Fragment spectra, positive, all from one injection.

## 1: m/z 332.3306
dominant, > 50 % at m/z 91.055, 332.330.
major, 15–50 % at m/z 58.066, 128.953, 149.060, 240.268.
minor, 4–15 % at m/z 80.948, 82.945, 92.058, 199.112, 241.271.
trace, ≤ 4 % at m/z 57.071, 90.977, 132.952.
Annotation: Benzyl-dimethyl-tetradecylammonium, CCCCCCCCCCCCCC[N+](C)(C)Cc1ccccc1 or a close isomer (C23H42N, [M]+). Class: Benzene and substituted derivatives. This scan alone may not settle the call. Observed at 5.9 min.
Peaks: 57.071: C4H9+ | 58.066: C3H8N+ | 91.055: C7H7+ | 240.268: C16H34N+ | 332.330: C23H42N+ (precursor)
Possible structures for C23H42N [M]+ (probability): Benzyl-dimethyl-tetradecylammonium, CCCCCCCCCCCCCC[N+](C)(C)Cc1ccccc1, p=0.92 | none of these, p=0.08

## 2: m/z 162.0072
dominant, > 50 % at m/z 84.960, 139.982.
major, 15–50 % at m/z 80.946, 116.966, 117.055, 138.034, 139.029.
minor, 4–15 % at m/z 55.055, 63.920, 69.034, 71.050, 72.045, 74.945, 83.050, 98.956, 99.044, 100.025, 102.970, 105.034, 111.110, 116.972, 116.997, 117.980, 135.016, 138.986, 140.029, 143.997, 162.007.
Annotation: Likely inorganic or metal-containing ion. Observed at 2.1 min.

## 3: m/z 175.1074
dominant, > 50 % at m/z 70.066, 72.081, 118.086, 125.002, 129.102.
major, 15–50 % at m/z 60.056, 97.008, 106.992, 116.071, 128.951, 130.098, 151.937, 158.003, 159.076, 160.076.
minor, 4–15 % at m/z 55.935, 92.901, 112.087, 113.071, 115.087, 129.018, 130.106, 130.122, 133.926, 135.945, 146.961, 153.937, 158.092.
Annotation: Ion C7H15N2O3+, likely [M+H]+ of C7H14N2O3; structure open. Class: Carboxylic acids and derivatives. This scan alone may not settle the call. Observed at 0.4 min.
Peaks: 70.066: C4H8N+ | 72.081: C4H10N+ | 113.071: C5H9N2O+ | 115.087: C5H11N2O+ | 116.071: C5H10NO2+ | 118.086: C5H12NO2+ | 129.102: C6H13N2O+ | 159.076: C6H11N2O3+
Possible structures for C7H14N2O3 [M+H]+ (probability): Gly-Val, CC(C)C(NC(=O)CN)C(=O)O, p=0.45 | none of these, p=0.55

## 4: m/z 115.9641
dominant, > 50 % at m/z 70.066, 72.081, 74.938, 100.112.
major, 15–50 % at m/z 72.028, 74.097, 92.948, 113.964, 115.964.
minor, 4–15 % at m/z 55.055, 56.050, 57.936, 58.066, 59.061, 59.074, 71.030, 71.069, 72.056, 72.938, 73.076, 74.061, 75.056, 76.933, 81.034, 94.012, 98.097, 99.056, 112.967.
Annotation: Unassigned. Observed at 8.3 min.

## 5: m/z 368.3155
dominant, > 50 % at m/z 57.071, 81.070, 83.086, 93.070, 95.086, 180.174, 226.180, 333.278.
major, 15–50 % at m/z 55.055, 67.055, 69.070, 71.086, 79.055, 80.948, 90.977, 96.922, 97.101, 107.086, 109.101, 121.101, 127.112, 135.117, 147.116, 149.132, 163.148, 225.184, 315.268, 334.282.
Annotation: Ion C22H42NO3+, likely [M+H]+ of C22H41NO3; structure open. Observed at 6.0 min.
Peaks: 55.055: C4H7+ | 57.071: C4H9+ | 67.055: C5H7+ | 69.070: C5H9+ | 71.086: C5H11+ | 79.055: C6H7+ | 81.070: C6H9+ | 83.086: C6H11+ | 93.070: C7H9+ | 95.086: C7H11+ | 97.101: C7H13+ | 107.086: C8H11+ | 109.101: C8H13+ | 121.101: C9H13+ | 127.112: C8H15O+ | 135.117: C10H15+ | 147.116: C11H15+ | 149.132: C11H17+ | 163.148: C12H19+ | 180.174: C12H22N+ | 225.184: C14H25O2+ | 226.180: C13H24NO2+ | 315.268: C22H35O+ | 333.278: C22H37O2+

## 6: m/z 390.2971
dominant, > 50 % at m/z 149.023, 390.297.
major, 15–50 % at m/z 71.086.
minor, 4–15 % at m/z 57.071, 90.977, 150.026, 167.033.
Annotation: Ion formula C22H41NNaO3+; adduct and structure open. This ion alone may not settle the call. Observed at 6.0 min.

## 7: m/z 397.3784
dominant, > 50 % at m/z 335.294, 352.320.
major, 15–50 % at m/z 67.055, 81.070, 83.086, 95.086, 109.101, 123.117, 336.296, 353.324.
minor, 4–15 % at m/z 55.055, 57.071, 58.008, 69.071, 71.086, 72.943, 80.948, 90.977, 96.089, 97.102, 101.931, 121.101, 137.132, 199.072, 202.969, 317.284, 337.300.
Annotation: Best ion formula, uncertain: C24H49N2O2+. This ion alone may not settle the call. Observed at 6.3 min.
Peaks: 55.055: C4H7+ | 57.071: C4H9+ | 67.055: C5H7+ | 69.071: C5H9+ | 71.086: C5H11+ | 81.070: C6H9+ | 83.086: C6H11+ | 95.086: C7H11+ | 97.102: C7H13+ | 109.101: C8H13+ | 121.101: C9H13+ | 123.117: C9H15+ | 137.132: C10H17+ | 352.320: C22H42NO2+

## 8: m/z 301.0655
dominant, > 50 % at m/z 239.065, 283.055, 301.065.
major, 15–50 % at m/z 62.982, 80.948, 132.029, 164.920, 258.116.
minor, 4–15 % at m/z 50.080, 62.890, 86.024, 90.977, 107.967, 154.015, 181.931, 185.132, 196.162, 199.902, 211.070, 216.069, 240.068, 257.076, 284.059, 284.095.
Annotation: Mass differences fit H2O to 283.055, CO2 to 257.076. Low-mass fragments fit 86.024 C3H4NO2+. Observed at 2.8 min.

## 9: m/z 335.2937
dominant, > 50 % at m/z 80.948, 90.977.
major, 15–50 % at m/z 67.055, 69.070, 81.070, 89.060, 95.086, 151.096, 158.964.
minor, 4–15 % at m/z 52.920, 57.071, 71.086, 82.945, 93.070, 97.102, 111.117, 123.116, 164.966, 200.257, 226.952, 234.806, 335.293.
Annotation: Ion formula C22H39O2+; adduct and structure open. This ion alone may not settle the call. Much of the strong signal is not assigned to this ion. Observed at 6.3 min.

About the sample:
Organism or sample type: Homo sapiens
Mass spectrometer: Q Exactive
Material: blood plasma
Title: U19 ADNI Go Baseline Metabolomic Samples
